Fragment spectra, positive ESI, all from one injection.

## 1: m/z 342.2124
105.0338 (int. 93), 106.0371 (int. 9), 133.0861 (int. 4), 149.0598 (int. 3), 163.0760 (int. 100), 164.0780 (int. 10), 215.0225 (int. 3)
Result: Ranked ion formulas (unconfirmed): C14H32NO8+ (75% of fragment height); C18H32NO3S+ (75% of fragment height). tR 133 s.

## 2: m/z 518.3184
89.0616 (int. 45), 103.0403 (int. 100) "C4H7O3+", 133.0852 (int. 73) "C6H13O3+", 147.0643 (int. 36), 147.1023 (int. 26) "C7H15O3+", 147.1172 (int. 32) "C11H15+", 161.0945 (int. 24), 177.1138 (int. 46) "C8H17O4+", 337.1041 (int. 28), 473.2620 (int. 31) "C20H41O12+ (loss of C2H7N)", 518.3222 (int. 69) "C22H48NO12+ precursor"
Result: Ion C22H48NO12+, likely [M+NH4]+ of C22H44O12; structure open. tR 190 s.
Candidates for C22H44O12 [M+NH4]+, with the chance of each: CCOC(=O)COCCOCCOCCOCCOCCOCCOCCOCCOCCO (in silico) 0.20; COC(=O)CCOCCOCCOCCOCCOCCOCCOCCOCCOCCO 0.03; none of these 0.77

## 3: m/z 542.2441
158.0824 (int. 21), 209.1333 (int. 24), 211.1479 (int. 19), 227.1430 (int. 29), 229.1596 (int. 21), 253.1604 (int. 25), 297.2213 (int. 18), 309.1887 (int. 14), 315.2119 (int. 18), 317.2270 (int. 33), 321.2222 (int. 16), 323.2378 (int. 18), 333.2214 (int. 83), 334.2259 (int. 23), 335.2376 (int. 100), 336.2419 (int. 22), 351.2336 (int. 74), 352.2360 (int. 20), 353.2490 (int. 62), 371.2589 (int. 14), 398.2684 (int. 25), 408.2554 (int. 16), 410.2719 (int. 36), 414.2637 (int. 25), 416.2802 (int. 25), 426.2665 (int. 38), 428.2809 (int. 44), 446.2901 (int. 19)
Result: Ranked ion formulas (unconfirmed): C26H40NO9S+ (100% of fragment height). If C26H40NO9S+: fragments: 446.2901 C26H40NO5+, 426.2665 C23H40NO4S+, 416.2802 C25H38NO4+, 414.2637 C25H36NO4+, 410.2719 C23H40NO3S+, 398.2684 C25H36NO3+, 371.2589 C24H35O3+, 353.2490 C24H33O2+, 335.2376 C24H31O+, 333.2214 C24H29O+, 323.2378 C23H31O+, 321.2222 C23H29O+, 317.2270 C24H29+, 315.2119 C24H27+, 309.1887 C18H29O2S+, 297.2213 C21H29O+, 253.1604 C18H21O+, 229.1596 C16H21O+, 227.1430 C16H19O+, 211.1479 C16H19+, 209.1333 C16H17+, 158.0824 C7H12NO3+. tR 208 s.

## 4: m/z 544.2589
126.0220 (int. 15) "C2H8NO3S+", 158.0814 (int. 13) "C7H12NO3+", 159.1181 (int. 15) "C12H15+", 197.1344 (int. 11) "C15H17+", 209.1329 (int. 21) "C16H17+", 211.1483 (int. 12) "C16H19+", 227.1446 (int. 20) "C16H19O+", 233.0790 (int. 19), 237.1643 (int. 11) "C18H21+", 253.1573 (int. 17), 279.2114 (int. 12) "C21H27+", 297.2216 (int. 37) "C21H29O+", 315.2282 (int. 15), 317.2278 (int. 12) "C24H29+", 323.2373 (int. 19) "C23H31O+", 333.2237 (int. 36), 335.2387 (int. 54), 336.2406 (int. 18), 337.1052 (int. 100), 351.2357 (int. 29), 353.2474 (int. 44) "C24H33O2+", 373.2371 (int. 17) "C23H33O4+", 398.2730 (int. 19), 410.2705 (int. 22), 416.2800 (int. 19) "C25H38NO4+", 426.2660 (int. 14), 428.2819 (int. 21) "C23H42NO4S+", 446.2901 (int. 13) "C26H40NO5+ (loss of H2O4S)"
Result: Ion formula probably C26H42NO9S+. tR 210 s.
Candidates for C26H41NO9S [M+H]+, with the chance of each: Glycocholenate sulfate, CC(C=CC(=O)NCC(=O)O)C1CCC2C3C(O)CC4CC(OS(=O)(=O)O)CCC4(C)C3CC(O)C12C 0.23; CC(CCC(=O)NCC(=O)O)C1CCC2C3C(O)C=C4CC(OS(=O)(=O)O)CCC4(C)C3CC(O)C12C 0.14; none of these 0.63

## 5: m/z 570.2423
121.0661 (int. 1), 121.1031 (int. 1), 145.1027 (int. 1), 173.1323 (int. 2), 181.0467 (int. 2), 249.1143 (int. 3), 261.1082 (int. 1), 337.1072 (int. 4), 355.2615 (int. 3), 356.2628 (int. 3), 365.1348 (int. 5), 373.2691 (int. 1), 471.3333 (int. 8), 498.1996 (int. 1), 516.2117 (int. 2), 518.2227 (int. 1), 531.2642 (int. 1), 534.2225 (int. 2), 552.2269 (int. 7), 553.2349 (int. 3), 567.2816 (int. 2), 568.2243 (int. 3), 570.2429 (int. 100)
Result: Neutral losses: 2 H2O to 534.2225, 3 H2O to 516.2117. Fragments with one fitting formula: 145.1027 C11H13+, 121.0661 C8H9O+. tR 216 s.

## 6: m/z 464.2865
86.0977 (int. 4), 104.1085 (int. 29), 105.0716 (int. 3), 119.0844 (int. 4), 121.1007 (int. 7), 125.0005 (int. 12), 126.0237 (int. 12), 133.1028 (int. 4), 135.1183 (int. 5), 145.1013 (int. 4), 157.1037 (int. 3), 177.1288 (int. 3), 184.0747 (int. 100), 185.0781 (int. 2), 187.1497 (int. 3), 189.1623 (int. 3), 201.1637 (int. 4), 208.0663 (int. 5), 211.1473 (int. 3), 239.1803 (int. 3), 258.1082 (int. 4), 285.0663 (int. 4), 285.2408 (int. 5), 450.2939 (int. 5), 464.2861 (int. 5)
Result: Fragments with one fitting formula: 135.1183 C10H15+, 104.1085 C5H14NO+. tR 355 s.

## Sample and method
Organism: Homo sapiens
Instrument: maXis
Preparation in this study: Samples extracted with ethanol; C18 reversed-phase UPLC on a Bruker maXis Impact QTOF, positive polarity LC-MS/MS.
Material: feces
Method: C18 RP-UPLC maXis Impact positive mode
Clinical group: healthy late preterm infant
Tags: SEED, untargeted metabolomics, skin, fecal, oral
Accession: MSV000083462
